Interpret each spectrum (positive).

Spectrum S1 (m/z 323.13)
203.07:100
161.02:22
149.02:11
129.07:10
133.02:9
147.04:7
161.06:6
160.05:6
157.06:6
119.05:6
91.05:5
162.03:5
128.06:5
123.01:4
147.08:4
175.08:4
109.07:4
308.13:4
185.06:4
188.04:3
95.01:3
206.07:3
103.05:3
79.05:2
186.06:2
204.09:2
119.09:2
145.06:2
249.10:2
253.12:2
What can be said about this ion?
Tentatively Isobavachromene, CC1(C)C=Cc2c(ccc(C(=O)C=Cc3ccc(O)cc3)c2O)O1 or a related isomer (C20H18O4, [M+H]+). Likely class: Linear 1,3-diarylpropanoids. Confidence 0.60. RT = 3.9 min.
Possible structures for C20H18O4 [M+H]+ (probability): Isobavachromene, CC1(C)C=Cc2c(ccc(C(=O)C=Cc3ccc(O)cc3)c2O)O1 (0.43) | none of these (0.57)

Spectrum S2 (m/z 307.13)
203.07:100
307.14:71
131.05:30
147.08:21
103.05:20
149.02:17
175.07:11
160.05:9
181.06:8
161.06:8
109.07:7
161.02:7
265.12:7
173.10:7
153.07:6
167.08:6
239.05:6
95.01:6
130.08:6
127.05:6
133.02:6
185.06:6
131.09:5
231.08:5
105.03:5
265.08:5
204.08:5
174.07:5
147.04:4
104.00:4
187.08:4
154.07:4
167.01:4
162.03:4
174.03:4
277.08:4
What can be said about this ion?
Likely lonchocarpin, CC1(C)C=Cc2c(ccc(C(=O)C=Cc3ccccc3)c2O)O1 or a close isomer (C20H18O3, [M+H]+). Confidence 0.74. RT = 4.3 min.
Possible structures for C20H18O3 [M+H]+ (probability): lonchocarpin, CC1(C)C=Cc2c(ccc(C(=O)C=Cc3ccccc3)c2O)O1 (0.45) | CC1(C)C=Cc2cc(C(=O)C=Cc3ccccc3)c(O)cc2O1 (0.07) | CC1(C)C=Cc2ccc(O)c(C(=O)C=Cc3ccccc3)c2O1 (0.06) | none of these (0.42)

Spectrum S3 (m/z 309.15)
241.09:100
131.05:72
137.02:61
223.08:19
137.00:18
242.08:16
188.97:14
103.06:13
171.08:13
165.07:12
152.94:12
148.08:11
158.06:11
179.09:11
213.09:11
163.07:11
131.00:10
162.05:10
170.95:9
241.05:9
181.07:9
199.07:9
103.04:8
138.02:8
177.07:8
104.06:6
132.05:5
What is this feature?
Ion formula probably C20H21O3+. Confidence 0.63. RT = 4.1 min.
Possible structures for C20H20O3 [M+H]+ (probability): Derricidin, CC(C)=CCOc1ccc(C(=O)C=Cc2ccccc2)c(O)c1 (0.22) | Isoderricidin, CC(C)=CCOc1ccc2c(c1)OC(c1ccccc1)CC2=O (0.12) | none of these (0.66)

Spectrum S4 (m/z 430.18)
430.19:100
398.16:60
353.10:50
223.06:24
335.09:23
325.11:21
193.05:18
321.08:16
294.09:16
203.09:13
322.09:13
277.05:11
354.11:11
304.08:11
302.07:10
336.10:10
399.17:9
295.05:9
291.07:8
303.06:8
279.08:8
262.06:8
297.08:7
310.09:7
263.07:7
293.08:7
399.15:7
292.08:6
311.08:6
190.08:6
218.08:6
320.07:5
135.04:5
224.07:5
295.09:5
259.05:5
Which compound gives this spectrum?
Ion formula probably C23H28NO7+. Confidence 0.55. RT = 2.5 min

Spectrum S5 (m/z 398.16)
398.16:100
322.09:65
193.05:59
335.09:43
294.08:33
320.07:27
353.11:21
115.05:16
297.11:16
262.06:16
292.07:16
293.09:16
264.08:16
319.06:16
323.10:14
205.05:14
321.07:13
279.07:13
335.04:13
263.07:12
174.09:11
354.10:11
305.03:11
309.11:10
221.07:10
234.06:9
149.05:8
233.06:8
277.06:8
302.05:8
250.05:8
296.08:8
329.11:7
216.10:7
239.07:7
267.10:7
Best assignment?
Ion formula probably C20H25NNaO6+. Another ion of the same compound would help confirm this. Confidence 0.86. RT = 2.6 min

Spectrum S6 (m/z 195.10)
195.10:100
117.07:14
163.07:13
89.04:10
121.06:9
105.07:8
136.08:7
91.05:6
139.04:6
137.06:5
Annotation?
Ion formula probably C11H15O3+. RT = 4.5 min

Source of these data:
MS platform: Maxis II HD Bruker q-TOF
Study design: A spectral library of natural product standards from the NIH NGC collection, analysed by untargeted LC-MS/MS in positive ionization mode. Each run is a pooled well of pure compounds from a 96-well plate, so there are no experimental groups to compare.
Run type: standard
Project: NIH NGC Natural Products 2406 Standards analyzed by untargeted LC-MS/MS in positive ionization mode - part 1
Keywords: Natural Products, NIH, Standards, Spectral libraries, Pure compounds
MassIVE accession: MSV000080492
